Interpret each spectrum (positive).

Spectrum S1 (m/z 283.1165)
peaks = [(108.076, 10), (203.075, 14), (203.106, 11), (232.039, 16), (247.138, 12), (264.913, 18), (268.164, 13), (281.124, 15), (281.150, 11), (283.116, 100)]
Tentative composition C14H19O6+. This ion alone may not settle the call. RT 179 s.

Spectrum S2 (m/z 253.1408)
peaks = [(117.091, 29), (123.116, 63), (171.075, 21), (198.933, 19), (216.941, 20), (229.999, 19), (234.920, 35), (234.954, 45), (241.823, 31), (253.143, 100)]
Tentative composition C12H22NaO4+. This scan alone may not settle the call. RT 180 s.

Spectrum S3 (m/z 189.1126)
peaks = [(83.082, 8), (97.100, 37, "C7H13+"), (125.095, 38, "C8H13O+"), (134.941, 8), (143.076, 9), (143.124, 8), (147.060, 9), (171.102, 28, "C9H15O3+"), (172.113, 8), (189.113, 100, "C9H17O4+ (precursor)")]
Tentatively Azelaic acid, O=C(O)CCCCCCCC(=O)O (C9H16O4, [M+H]+). Likely class: Fatty Acyls. This scan alone may not settle the call. Estimated probability 0.64. RT 186 s.
Chance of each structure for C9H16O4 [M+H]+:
- Azelaic acid, O=C(O)CCCCCCCC(=O)O, p=0.64
- not listed, p=0.36

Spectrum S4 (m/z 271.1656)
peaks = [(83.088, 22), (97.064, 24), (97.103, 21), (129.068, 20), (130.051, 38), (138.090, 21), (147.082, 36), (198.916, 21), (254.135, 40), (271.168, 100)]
Composition C13H23N2O4+; not identified further. This scan alone may not settle the call. RT 188 s.

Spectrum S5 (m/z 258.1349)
peaks = [(111.081, 100, "C7H11O+"), (130.014, 23, "C4H4NO4+"), (148.062, 19, "C5H10NO4+"), (148.079, 26), (156.079, 22, "C11H10N+"), (158.986, 22), (239.087, 20), (239.108, 25), (241.049, 22), (258.134, 54, "C12H20NO5+ (precursor)")]
Tentative composition C12H20NO5+. This scan alone may not settle the call. Estimated probability 0.80. RT 189 s.

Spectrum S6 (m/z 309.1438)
peaks = [(121.039, 33, "C6H5N2O+"), (123.076, 24, "C3H11N2O3+"), (234.935, 19), (273.120, 17, "C15H17N2O3+"), (287.118, 23), (291.133, 96, "C15H19N2O4+"), (291.171, 17), (292.140, 33), (307.240, 17), (309.143, 100, "C15H21N2O5+ (precursor)")]
C15H21N2O5+; most likely C15H20N2O5 as [M+H]+. No structure assigned. This scan alone may not settle the call. Estimated probability 0.78. RT 193 s.

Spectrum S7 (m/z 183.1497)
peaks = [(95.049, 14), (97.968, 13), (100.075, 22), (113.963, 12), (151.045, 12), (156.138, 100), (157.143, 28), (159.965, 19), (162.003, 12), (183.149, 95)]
Composition C10H19N2O+; not identified further. This scan alone may not settle the call. RT 196 s.

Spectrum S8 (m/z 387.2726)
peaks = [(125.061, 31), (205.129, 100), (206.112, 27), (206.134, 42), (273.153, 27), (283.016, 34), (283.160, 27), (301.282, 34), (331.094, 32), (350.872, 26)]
Tentative composition C20H36N4NaO2+. This scan alone may not settle the call. Much of the strong signal is not assigned to this ion. RT 196 s.

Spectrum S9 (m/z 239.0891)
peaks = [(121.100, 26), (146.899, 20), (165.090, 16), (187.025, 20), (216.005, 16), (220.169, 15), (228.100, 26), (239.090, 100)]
Tentative composition C10H16NaO5+. This ion alone may not settle the call. RT 199 s.

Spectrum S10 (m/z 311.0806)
peaks = [(108.044, 17, "C6H6NO+"), (156.012, 17, "C6H6NO2S+"), (156.076, 22, "C6H10N3O2+"), (185.131, 5), (206.895, 5), (218.025, 5), (230.079, 8), (245.100, 8), (300.205, 4), (311.081, 100, "C12H15N4O4S+ (precursor)")]
Tentatively Sulfadimethoxine, COc1cc(NS(=O)(=O)c2ccc(N)cc2)nc(OC)n1 (C12H14N4O4S, [M+H]+). Likely class: Benzene and substituted derivatives. Estimated probability 0.56. RT 206 s.
Chance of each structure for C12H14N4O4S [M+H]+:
- Sulfadimethoxine, COc1cc(NS(=O)(=O)c2ccc(N)cc2)nc(OC)n1, p=0.56
- Sulfadoxine, COc1ncnc(NS(=O)(=O)c2ccc(N)cc2)c1OC, p=0.11
- sulphamoprine, COc1cc(OC)nc(NS(=O)(=O)c2ccc(N)cc2)n1, p=0.10
- not listed, p=0.23

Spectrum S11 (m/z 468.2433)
peaks = [(173.082, 100, "C8H13O4+"), (181.065, 28, "C13H9O+"), (217.107, 98, "C10H17O5+"), (235.124, 39), (261.133, 42, "C12H21O6+"), (345.157, 47), (361.108, 31), (433.204, 47, "C20H33O10+"), (434.215, 30), (451.214, 32, "C20H35O11+")]
Composition C20H38NO11+; not identified further. Likely class: Carboxylic acids and derivatives. This scan alone may not settle the call. Estimated probability 0.96. RT 209 s.

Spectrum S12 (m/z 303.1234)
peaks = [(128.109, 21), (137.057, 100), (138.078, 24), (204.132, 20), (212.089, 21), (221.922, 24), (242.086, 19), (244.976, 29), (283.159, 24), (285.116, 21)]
Tentative composition C17H19O5+. This scan alone may not settle the call. Much of the strong signal is not assigned to this ion. RT 210 s.

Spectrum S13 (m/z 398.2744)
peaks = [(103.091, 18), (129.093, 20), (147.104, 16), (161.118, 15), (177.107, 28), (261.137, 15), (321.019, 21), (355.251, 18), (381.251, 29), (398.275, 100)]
Tentative composition C18H40NO8+. This ion alone may not settle the call. RT 210 s.

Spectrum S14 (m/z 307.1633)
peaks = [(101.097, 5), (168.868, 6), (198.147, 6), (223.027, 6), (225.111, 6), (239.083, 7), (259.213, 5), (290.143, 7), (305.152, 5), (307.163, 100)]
Tentative composition C14H24N2NaO4+. This ion alone may not settle the call. RT 214 s.

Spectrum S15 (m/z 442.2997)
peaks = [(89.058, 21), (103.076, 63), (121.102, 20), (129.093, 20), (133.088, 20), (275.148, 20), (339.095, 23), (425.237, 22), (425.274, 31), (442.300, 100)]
Mass differences fit NH3 to 425.274. Fragments with one fitting formula: 121.102 C9H13+, 89.058 C4H9O2+. RT 215 s.

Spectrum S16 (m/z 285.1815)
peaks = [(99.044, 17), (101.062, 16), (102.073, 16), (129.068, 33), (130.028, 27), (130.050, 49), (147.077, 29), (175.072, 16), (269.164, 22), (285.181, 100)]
Composition C14H25N2O4+; not identified further. This scan alone may not settle the call. RT 216 s.

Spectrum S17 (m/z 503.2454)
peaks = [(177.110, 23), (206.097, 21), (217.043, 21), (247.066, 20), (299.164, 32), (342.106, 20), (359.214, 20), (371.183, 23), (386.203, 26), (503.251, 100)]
Composition C22H40NaO11+; not identified further. This ion alone may not settle the call. RT 217 s.

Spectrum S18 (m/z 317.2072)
peaks = [(129.067, 32, "C5H9N2O2+"), (130.050, 35, "C5H8NO3+"), (147.076, 27, "C5H11N2O3+"), (153.125, 23), (154.053, 19), (271.202, 22, "C14H27N2O3+"), (282.171, 54, "C15H24NO4+"), (299.195, 68, "C15H27N2O4+"), (315.181, 31), (317.207, 100, "C15H29N2O5+ (precursor)")]
C15H29N2O5+; most likely C15H28N2O5 as [M+H]+. No structure assigned. Estimated probability 0.70. RT 221 s.

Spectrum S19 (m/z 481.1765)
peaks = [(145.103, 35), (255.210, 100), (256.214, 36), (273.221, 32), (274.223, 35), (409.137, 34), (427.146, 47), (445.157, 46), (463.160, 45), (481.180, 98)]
Mass differences fit 2 H2O to 445.157, 3 H2O to 427.146. RT 227 s.

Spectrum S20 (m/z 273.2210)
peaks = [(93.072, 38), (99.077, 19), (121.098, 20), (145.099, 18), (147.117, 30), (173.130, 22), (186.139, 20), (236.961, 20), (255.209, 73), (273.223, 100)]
Composition C19H29O+; not identified further. RT 228 s.

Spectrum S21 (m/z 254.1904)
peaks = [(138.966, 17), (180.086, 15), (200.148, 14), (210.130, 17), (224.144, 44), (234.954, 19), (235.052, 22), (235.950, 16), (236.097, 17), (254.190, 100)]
Tentative composition C18H24N+. This scan alone may not settle the call. RT 228 s.

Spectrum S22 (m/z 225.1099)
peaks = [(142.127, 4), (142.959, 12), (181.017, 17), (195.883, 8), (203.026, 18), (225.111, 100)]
Composition C10H18NaO4+; not identified further. This ion alone may not settle the call. RT 232 s.

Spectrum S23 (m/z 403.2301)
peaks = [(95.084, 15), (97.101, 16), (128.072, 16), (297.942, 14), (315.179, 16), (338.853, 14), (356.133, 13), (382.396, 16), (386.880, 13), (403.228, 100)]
Fragments with one fitting formula: 128.072 C6H10NO2+, 97.101 C7H13+. RT 232 s.

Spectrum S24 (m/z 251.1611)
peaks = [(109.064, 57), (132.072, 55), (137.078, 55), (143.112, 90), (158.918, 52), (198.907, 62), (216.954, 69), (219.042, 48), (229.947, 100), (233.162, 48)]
Tentative composition C15H23O3+. This scan alone may not settle the call. RT 234 s.

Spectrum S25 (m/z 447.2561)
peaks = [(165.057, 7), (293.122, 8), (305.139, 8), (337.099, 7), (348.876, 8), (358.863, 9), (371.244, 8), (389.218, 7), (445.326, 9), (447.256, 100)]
Tentative composition C21H39N2O6S+. This scan alone may not settle the call. RT 235 s.

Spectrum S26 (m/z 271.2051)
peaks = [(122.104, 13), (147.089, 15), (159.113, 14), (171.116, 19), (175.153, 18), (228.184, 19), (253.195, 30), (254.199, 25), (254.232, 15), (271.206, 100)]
Composition C19H27O+; not identified further. Much of the strong signal is not assigned to this ion. RT 241 s.

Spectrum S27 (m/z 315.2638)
peaks = [(104.077, 6), (149.059, 10, "C9H9O2+"), (165.123, 5, "C6H17N2O3+"), (199.062, 8), (212.200, 100, "C13H26NO+"), (213.204, 17), (280.873, 8), (285.131, 6), (305.166, 7), (315.265, 27, "C17H35N2O3+ (precursor)")]
Composition C17H35N2O3+; not identified further. This scan alone may not settle the call. Estimated probability 0.97. RT 242 s.
Chance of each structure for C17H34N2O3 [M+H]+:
- 2-[3-(decanoylamino)propyl-dimethylazaniumyl]acetate, CCCCCCCCCC(=O)NCCC[N+](C)(C)CC(=O)[O-], p=0.48
- not listed, p=0.52

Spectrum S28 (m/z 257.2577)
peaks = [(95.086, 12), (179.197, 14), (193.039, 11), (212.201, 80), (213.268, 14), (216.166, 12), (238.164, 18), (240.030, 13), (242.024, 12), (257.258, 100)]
Tentative composition C15H33N2O+. This scan alone may not settle the call. RT 242 s.

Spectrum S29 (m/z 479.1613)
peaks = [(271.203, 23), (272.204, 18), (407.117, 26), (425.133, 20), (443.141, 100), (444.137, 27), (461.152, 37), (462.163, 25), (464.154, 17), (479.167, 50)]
Mass differences fit H2O to 461.152, 2 H2O to 443.141, 3 H2O to 425.133. Candidate ion formulas, none certain: C24H28N2NaO5S+ (score 0.24, explains 79%); C23H29Cl2N4O3+ (score 0.10, explains 79%). RT 243 s.

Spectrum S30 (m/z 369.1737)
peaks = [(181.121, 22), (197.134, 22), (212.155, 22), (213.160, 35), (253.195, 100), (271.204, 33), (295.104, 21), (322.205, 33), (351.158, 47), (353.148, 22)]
C19H29O5S+; most likely C19H28O5S as [M+H]+. No structure assigned. RT 244 s.

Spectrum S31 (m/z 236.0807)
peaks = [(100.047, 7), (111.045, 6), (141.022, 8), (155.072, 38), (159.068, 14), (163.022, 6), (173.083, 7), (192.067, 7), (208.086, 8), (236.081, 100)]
Mass differences fit CO to 208.086. Candidate ion formulas, none certain: C12H15NO2P+ (score 0.10, explains 55%). RT 245 s.

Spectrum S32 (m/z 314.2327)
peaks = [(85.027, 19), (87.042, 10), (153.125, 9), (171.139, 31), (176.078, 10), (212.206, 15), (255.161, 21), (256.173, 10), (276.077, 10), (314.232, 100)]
Tentative composition C17H32NO4+. RT 246 s.

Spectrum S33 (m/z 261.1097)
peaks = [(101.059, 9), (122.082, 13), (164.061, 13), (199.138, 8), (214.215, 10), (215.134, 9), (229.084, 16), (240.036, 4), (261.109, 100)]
Tentative composition C13H18NaO4+. This ion alone may not settle the call. RT 247 s.

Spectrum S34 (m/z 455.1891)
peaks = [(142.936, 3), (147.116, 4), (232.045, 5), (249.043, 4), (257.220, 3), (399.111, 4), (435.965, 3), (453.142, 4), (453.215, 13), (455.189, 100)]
Composition C20H32NaO10+; not identified further. This ion alone may not settle the call. RT 247 s.

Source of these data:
Sample origin: Homo sapiens
Instrument: maXis
Preparation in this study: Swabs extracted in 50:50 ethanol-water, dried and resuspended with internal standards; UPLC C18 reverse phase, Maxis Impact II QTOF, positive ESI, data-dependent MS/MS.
Sample: clinical group: healthy; material: skin swab, armpit; time: Week 7; method: reverse phase C18, positive ESI, Maxis Impact II
Study: Lululemon clothes study
Tags: clothes, beauty
